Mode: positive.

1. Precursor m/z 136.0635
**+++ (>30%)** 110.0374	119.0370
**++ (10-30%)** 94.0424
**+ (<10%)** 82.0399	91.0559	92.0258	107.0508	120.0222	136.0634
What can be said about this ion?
Ion formula probably C5H6N5+. This scan alone may not settle the call. Estimated probability 0.87. Elutes at 0.3 min.
Annotated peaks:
  82.0399 = C3H4N3+ (loss of C2H2N2)
  92.0258 = C4H2N3+ (loss of CH4N2)
  119.0370 = C5H3N4+ (loss of NH3)
  136.0634 = C5H6N5+ (precursor)

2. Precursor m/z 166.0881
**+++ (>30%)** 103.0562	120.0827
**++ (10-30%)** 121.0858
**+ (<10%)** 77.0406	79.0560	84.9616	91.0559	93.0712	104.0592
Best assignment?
Ion formula probably C9H12NO2+. This scan alone may not settle the call. Estimated probability 0.71. Elutes at 0.5 min.
Ranked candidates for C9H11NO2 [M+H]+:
  19% Phenylalanine, NC(Cc1ccccc1)C(=O)O
  81% something else
Annotated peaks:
  77.0406 = C6H5+ (loss of C3H7NO2)
  79.0560 = C6H7+ (loss of C3H5NO2)
  91.0559 = C7H7+ (loss of C2H5NO2)
  93.0712 = C7H9+ (loss of C2H3NO2)
  103.0562 = C8H7+ (loss of CH5NO2)
  120.0827 = C8H10N+ (loss of CH2O2)

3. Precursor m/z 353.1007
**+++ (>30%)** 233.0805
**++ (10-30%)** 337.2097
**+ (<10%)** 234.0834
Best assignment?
C18H18NaO6+; most likely C18H18O6 as [M+Na]+. No structure assigned. Estimated probability 0.74. Elutes at 6.2 min.
Ranked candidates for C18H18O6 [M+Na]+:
  7% 4-(2-hydroxybenzoyl)oxybutyl 2-hydroxybenzoate, O=C(OCCCCOC(=O)c1ccccc1O)c1ccccc1O (in silico)
  5% 3-(2-hydroxybenzoyl)oxybutyl 2-hydroxybenzoate, CC(CCOC(=O)c1ccccc1O)OC(=O)c1ccccc1O
  88% something else

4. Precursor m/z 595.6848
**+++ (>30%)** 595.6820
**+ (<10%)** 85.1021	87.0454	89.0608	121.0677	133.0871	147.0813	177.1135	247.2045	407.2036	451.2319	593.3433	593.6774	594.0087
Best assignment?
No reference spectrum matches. No formula scored well. Small ions: 89.0608 C4H9O2+, 87.0454 C4H7O2+, 85.1021 C6H13+. Elutes at 6.9 min.

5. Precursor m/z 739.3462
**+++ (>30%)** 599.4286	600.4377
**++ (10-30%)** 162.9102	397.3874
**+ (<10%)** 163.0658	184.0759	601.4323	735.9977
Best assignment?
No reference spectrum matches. No formula scored well. Elutes at 9.2 min.

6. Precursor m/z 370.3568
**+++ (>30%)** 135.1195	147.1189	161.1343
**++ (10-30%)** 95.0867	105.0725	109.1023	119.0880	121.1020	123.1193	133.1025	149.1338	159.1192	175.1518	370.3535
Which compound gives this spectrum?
Ion formula probably C27H45+. What was isolated is the M+1 isotope of that ion. Estimated probability 0.54. Elutes at 10.5 min.

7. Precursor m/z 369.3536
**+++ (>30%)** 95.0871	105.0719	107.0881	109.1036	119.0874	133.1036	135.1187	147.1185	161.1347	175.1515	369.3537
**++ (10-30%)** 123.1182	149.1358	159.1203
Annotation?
Ion formula C27H45+; adduct and structure open. Elutes at 10.5 min.

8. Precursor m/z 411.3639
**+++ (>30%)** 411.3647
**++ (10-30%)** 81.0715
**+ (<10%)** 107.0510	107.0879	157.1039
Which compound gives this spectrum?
Ion formula C29H47O+; adduct and structure open. This scan alone may not settle the call. Estimated probability 0.97. Elutes at 10.7 min.
Ranked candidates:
  7% Stigmasta-3,5-dien-7-one, CCC(CCC(C)C1CCC2C3C(=O)C=C4C=CCCC4(C)C3CCC12C)C(C)C as [M+H]+
  4% 6alpha-hydroxystigmast-4-en-3-one, CCC(CCC(C)C1CCC2C3CC(O)C4=CC(=O)CCC4(C)C3CCC12C)C(C)C as [M+H-H2O]+
  89% something else
Annotated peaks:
  81.0715 = C6H9+
  107.0510 = C7H7O+
  411.3647 = C29H47O+ (precursor)

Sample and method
Sample origin: Homo sapiens
Instrument: maXis
Study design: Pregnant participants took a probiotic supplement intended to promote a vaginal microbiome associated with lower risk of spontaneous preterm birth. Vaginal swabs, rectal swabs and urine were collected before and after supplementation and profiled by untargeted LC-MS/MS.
Treatment: before probiotic supplement
Method: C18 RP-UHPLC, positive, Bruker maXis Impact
Material: vaginal swab
Clinical group: pregnant
Data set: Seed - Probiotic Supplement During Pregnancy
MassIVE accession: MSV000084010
